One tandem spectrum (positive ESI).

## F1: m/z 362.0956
msms = {91.037: 26, 97.026: (33, "C3H6NaO2+"), 109.027: 18, 127.037: (39, "C4H8NaO3+"), 145.048: (100, "C4H10NaO4+"), 163.058: 60, 191.038: 21, 203.049: 15, 261.026: 20, 279.036: 24}
Annotation: Ion formula probably C14H17N3NaO7+. This ion alone may not settle the call. (p = 0.70). tR 0.4 min.

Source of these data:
Source given for the study: food metagenome
Mass spectrometer: maXis
This injection: material: food; method: C18 reverse phase, positive ESI, maXis Impact HD; extract: ethanol-water
Dataset: GFOP - Food - Plate1-26;28
